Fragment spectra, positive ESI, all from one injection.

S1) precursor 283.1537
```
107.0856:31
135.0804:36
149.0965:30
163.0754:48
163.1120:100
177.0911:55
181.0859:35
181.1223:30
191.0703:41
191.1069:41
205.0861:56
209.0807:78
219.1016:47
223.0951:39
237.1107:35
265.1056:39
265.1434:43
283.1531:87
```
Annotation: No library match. No confident formula. Small ions: 163.1120 C11H15O+, 135.0804 C9H11O+, 107.0856 C8H11+. It comes off at 305 s.

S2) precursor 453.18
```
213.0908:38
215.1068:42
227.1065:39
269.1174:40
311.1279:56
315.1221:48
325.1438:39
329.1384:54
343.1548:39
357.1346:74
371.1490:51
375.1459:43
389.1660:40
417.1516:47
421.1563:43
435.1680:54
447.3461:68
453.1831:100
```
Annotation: Reads as metal adduct ion. Confidence 0.55. It comes off at 316 s.

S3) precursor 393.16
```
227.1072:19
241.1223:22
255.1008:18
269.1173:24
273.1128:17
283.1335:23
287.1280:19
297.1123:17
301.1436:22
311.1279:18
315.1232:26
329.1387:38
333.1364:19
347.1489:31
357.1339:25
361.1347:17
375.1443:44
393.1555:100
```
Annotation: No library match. No confident formula. It comes off at 317 s.

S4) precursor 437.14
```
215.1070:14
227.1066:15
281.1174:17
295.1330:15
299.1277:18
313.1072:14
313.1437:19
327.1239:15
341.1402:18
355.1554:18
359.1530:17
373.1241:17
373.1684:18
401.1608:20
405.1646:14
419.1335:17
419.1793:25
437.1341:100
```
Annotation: Probably not a sample metabolite as such: calcium adduct ion, CaC16H31NO8S+. Confidence 0.53. It comes off at 317 s.

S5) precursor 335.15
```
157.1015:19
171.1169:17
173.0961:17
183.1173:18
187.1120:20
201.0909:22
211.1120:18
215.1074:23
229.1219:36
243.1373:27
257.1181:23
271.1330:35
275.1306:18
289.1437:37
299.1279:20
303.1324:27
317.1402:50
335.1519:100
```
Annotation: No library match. No confident formula. Small ions: 171.1169 C13H15+. It comes off at 323 s.

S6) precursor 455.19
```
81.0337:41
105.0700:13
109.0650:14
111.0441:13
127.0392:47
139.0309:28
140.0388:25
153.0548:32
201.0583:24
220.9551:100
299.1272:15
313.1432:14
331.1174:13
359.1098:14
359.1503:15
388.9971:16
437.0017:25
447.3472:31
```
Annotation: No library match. No confident formula. Small ions: 153.0548 C8H9O3+, 127.0392 C6H7O3+, 81.0337 C5H5O+. It comes off at 324 s.

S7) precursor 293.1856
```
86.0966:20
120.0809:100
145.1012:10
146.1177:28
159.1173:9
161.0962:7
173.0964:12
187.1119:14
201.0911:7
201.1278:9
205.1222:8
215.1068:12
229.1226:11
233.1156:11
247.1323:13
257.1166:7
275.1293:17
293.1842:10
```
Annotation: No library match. No confident formula. Small ions: 146.1177 C7H16NO2+, 120.0809 C8H10N+, 86.0966 C5H12N+. It comes off at 326 s.

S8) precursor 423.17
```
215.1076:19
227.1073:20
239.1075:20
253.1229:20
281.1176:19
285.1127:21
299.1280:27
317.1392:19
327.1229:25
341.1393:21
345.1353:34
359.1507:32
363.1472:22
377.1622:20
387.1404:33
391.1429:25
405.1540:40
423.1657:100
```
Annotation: Probably not a sample metabolite as such: calcium adduct ion, CaC17H34NO6Cl+. Confidence 0.62. It comes off at 330 s.

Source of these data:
Source given for the study: environmental samples
Mass spectrometer: Q Exactive
Study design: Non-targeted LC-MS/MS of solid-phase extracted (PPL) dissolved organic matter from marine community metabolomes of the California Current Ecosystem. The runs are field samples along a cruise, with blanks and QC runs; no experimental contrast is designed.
This injection: latitude and longitude as deposited: 34.85 N, 121.42 W; material: seawater dissolved organic matter; method: C18 reverse phase, positive ESI, Q Exactive; extract: PPL solid-phase extraction, methanol elution
Study: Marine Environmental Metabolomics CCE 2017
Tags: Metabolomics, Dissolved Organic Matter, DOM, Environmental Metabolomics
